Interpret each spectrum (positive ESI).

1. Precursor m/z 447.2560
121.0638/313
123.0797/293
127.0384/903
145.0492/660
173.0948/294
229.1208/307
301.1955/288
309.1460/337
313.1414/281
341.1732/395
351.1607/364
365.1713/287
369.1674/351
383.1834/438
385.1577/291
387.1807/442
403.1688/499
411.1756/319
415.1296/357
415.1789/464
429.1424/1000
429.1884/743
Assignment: Low-mass fragments fit 173.0948 C12H13O+, 145.0492 C6H9O4+, 127.0384 C6H7O3+, 123.0797 C8H11O+, 121.0638 C8H9O+. RT = 6.1 min

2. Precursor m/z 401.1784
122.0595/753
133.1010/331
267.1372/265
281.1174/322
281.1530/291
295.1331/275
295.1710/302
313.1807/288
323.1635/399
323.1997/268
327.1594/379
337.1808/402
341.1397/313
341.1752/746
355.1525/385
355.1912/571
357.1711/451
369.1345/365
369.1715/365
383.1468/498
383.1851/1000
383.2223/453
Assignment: Low-mass fragments fit 133.1010 C10H13+, 122.0595 C7H8NO+. RT = 6.6 min

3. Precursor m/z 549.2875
93.0690/8 C7H9+
133.1006/10 C10H13+
149.0957/8 C10H13O+
151.0741/15 C9H11O2+
155.0695/12 C8H11O3+
163.1111/11 C11H15O+
167.0690/8 C9H11O3+
181.0853/11 C10H13O3+
191.1059/14 C12H15O2+
217.0843/11 C13H13O3+
231.0989/11
243.0998/12 C15H15O3+
245.1161/9 C15H17O3+
247.0948/12 C14H15O4+
273.1092/8
329.1392/12
348.8388/10
393.1632/11
505.1943/8
517.1762/19
531.1678/28
549.2887/1000 C24H46NaO12+ precursor
Assignment: C24H46NaO12+; most likely C24H46O12 as [M+Na]+. No structure assigned. Another ion of the same compound would help confirm this. RT = 6.0 min

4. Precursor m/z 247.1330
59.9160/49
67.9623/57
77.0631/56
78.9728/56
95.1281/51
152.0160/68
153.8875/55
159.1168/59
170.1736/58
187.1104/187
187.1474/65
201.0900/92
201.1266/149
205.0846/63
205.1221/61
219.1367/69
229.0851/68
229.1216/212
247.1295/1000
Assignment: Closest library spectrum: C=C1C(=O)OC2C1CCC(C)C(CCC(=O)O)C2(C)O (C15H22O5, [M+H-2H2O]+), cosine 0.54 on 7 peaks; too weak to name it. Tentative formulas, best first: C15H19O3+ (47% of fragment height). If C15H19O3+: fragment formulas: 229.1216 C15H17O2+, 219.1367 C14H19O2+, 205.1221 C13H17O2+, 205.0846 C12H13O3+, 201.1266 C14H17O+, 201.0900 C13H13O2+, 187.1104 C13H15O+, 159.1168 C12H15+. Mass differences fit H2O to 229.1216, CH2O2 to 201.1266, C2H6O to 201.0900, C2H4O2 to 187.1104. RT = 15.2 min

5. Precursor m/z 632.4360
95.0852/45 C7H11+
97.0641/41 C6H9O+
101.0593/62 C5H9O2+
111.0432/116 C6H7O2+
115.0747/200 C6H11O2+
129.0540/460 C6H9O3+
143.0694/234 C7H11O3+
161.0802/307 C7H13O4+
239.2359/47 C16H31O+
255.2312/61 C16H31O2+
269.2461/55 C17H33O2+
283.2621/180 C18H35O2+
297.2794/44
359.1685/292 C17H27O8+
441.3187/39
455.3349/1000 C26H47O6+
469.3510/207 C27H49O6+
Assignment: [M+NH4]+ of C33H58O10; a weak lead is CCCCCCCCCCCCCCCC(=O)OCC(COC(=O)CCCCC(=O)OC)OC(=O)CCCCC(=O)OC or something close to it. RT = 11.3 min.
Structure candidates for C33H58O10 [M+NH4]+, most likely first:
  CCCCCCCCCCCCCCCC(=O)OCC(COC(=O)CCCCC(=O)OC)OC(=O)CCCCC(=O)OC: 12%
  C=C(CCCCCCCCCCCCCC)OOCC(COC(=O)CCCCC(=O)OC)OC(=O)CCCCC(=O)OC: 7%
  something else: 81%

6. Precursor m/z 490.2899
86.0960/81 C5H12N+
104.1063/607 C5H14NO+
146.9812/145 C2H5NaO4P+
285.2419/111 C17H33O3+
297.1232/33
309.1232/40
330.1608/35
344.1739/252
416.1942/177
417.2039/102
431.2150/1000 C19H37NaO7P+ (loss of C3H9N)
458.2123/45
479.9947/32
490.2890/184 C22H46NNaO7P+ precursor
Assignment: Probably LPC 14:0, C22H46NO7P, as [M+Na]+. Another ion of the same compound would help confirm this. RT = 8.7 min

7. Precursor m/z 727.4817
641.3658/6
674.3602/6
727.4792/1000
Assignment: Tentative composition C45H69NaO4P+. Another ion of the same compound would help confirm this. RT = 13.2 min

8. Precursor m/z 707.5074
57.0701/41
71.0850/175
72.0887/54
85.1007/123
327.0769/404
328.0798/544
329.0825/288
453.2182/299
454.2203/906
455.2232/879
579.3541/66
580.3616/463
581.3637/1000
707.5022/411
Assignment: Tentative composition C45H70O4P+. The selected precursor is its M+2 isotope peak. RT = 13.3 min

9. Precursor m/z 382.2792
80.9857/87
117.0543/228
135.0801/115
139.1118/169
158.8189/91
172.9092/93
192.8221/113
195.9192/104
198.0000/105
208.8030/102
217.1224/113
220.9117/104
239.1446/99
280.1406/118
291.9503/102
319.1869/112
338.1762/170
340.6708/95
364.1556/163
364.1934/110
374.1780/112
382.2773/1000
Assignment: Tentative composition C18H40NO7+. Another ion of the same compound would help confirm this. RT = 7.3 min

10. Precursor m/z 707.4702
78.9765/23
81.9400/36
95.0053/22
125.0949/37 C8H13O+
189.1112/68 C9H17O4+
203.1260/52 C10H19O4+
211.0928/253 C9H16NaO4+
225.1080/246 C10H18NaO4+
327.2478/24
340.2040/23
429.2416/66
451.2279/705 C22H36NaO8+
472.3110/27
480.6755/26
483.3587/81
497.3749/60
505.3473/606 C28H50NaO6+
505.4524/37
519.3629/696 C29H52NaO6+
707.4641/1000 C38H68NaO10+ precursor
Assignment: Tentative composition C38H68NaO10+. RT = 11.9 min

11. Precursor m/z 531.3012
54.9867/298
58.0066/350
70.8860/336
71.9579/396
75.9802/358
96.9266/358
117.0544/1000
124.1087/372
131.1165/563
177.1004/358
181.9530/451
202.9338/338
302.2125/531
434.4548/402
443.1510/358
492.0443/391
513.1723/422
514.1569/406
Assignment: Composition C23H47O13+; not identified further. This scan alone may not settle the call. RT = 4.5 min

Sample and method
Source given for the study: environmental samples
MS platform: LTQ Orbitrap Elite
Preparation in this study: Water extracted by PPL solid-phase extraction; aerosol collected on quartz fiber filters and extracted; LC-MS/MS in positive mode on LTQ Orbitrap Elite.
Extract: PPL solid-phase extraction
Method: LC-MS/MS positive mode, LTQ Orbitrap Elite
Material: seawater or river water
Setting: pier ocean water
Latitude and longitude as deposited: 32.87 N, 117.26 W
Data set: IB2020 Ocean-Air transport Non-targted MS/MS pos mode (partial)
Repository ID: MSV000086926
